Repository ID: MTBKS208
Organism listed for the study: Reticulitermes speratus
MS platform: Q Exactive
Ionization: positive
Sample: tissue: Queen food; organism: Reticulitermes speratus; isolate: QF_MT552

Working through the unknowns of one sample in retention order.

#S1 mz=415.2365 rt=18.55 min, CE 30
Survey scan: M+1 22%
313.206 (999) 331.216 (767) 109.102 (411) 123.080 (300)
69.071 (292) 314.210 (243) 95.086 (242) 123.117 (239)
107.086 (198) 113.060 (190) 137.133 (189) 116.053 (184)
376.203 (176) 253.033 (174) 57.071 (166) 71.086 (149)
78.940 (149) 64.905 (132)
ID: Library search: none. No formula scored well.

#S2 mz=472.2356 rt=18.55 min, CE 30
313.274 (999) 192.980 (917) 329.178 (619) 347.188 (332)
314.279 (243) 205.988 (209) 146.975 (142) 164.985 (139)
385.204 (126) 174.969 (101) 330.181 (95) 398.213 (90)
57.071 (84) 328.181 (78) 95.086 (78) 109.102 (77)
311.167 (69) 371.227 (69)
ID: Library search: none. No formula scored well. The spectrum may be mixed.

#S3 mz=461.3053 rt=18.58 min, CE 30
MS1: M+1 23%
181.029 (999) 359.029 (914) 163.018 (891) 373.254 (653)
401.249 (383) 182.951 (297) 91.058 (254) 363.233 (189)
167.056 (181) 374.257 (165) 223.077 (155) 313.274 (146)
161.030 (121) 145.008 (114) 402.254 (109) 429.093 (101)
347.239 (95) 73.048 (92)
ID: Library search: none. No formula scored well.

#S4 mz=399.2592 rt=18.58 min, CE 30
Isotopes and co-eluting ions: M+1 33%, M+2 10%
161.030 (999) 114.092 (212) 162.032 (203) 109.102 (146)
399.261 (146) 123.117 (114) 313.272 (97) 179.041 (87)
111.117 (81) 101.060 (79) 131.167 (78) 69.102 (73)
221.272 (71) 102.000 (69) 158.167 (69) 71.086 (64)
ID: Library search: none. No formula scored well.

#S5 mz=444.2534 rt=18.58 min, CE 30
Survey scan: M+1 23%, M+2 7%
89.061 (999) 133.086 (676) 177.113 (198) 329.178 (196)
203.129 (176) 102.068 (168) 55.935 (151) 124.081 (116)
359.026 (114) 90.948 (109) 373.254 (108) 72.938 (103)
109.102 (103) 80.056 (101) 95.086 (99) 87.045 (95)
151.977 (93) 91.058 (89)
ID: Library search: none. No formula scored well.

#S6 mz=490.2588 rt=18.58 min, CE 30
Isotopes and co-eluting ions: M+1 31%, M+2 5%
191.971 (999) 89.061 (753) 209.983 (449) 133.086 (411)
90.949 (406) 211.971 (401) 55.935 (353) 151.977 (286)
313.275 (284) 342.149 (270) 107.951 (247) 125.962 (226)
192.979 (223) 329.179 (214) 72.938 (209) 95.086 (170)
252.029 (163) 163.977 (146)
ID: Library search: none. No formula scored well.

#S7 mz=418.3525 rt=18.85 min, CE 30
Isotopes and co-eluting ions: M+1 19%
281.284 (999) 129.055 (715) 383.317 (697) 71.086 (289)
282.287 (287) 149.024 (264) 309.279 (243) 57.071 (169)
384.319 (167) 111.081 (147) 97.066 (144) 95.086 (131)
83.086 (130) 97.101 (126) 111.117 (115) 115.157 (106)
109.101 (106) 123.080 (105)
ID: Best ion formula, uncertain: C23H48NO5+.
Fragment ions: 57.071: C4H9+; 71.086: C5H11+; 83.086: C6H11+; 95.086: C7H11+; 97.066: C6H9O+; 97.101: C7H13+; 109.101: C8H13+; 111.081: C7H11O+; 111.117: C8H15+; 123.080: C8H11O+; 129.055: C6H9O3+; 281.284: C19H37O+; 309.279: C20H37O2+; 383.317: C23H43O4+ (H2O + NH3 lost)

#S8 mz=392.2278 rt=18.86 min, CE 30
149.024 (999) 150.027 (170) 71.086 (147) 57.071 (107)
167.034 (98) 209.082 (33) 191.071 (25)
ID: Best ion formula, uncertain: C18H34NO8+. This spectrum alone may not be enough to confirm it. The spectrum may be mixed.
Fragment ions: 57.071: C4H9+; 71.086: C5H11+; 149.024: C8H5O3+; 167.034: C8H7O4+

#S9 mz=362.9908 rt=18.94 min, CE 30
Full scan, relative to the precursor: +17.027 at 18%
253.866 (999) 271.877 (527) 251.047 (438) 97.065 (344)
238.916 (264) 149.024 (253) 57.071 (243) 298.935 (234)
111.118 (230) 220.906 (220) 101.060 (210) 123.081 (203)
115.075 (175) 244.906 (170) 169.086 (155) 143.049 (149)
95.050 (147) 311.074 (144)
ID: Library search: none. No formula scored well.

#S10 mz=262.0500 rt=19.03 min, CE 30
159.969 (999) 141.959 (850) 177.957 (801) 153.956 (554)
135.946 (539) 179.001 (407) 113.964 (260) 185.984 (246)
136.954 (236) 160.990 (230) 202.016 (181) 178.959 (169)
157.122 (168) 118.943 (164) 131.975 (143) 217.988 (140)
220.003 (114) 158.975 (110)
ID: Likely inorganic or metal-containing ion.

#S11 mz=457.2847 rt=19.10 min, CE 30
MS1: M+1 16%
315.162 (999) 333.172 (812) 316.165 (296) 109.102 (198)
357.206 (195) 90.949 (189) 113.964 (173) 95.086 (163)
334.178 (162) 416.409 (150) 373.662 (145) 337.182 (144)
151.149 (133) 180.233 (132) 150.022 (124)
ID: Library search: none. Formula candidates: C22H41N4O4S+ 0.43; C30H37N2O2+ 0.17.

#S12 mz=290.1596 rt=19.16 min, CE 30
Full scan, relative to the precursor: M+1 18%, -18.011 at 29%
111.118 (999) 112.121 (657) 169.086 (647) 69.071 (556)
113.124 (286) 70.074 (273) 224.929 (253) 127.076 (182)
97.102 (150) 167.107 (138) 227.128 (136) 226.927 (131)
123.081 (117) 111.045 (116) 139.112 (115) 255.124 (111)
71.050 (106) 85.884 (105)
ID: Best ion formula, uncertain: C13H24NO6+.
Fragment ions: 69.071: C5H9+; 71.050: C4H7O+; 97.102: C7H13+; 111.045: C6H7O2+; 111.118: C8H15+; 123.081: C8H11O+; 127.076: C7H11O2+; 139.112: C9H15O+; 167.107: C10H15O2+; 169.086: C9H13O3+; 227.128: C12H19O4+ (CH5NO2 lost); 255.124: C13H19O5+ (H2O + NH3 lost)

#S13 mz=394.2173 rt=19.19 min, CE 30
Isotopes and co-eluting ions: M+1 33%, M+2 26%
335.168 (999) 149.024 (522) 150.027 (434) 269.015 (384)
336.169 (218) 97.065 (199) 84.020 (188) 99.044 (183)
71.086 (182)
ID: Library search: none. No formula scored well.

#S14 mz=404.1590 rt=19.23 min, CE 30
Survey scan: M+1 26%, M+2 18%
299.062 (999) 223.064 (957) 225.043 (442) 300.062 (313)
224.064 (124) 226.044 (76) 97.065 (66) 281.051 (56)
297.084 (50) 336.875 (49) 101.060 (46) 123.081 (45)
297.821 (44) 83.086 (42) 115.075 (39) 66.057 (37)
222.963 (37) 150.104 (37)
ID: Likely siloxane background ion.

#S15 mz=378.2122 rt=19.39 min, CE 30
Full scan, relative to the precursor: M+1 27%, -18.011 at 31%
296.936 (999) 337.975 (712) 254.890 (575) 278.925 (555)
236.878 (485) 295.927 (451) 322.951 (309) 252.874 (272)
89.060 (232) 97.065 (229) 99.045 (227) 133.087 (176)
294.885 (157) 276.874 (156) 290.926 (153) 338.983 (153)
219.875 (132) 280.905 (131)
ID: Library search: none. No formula scored well.
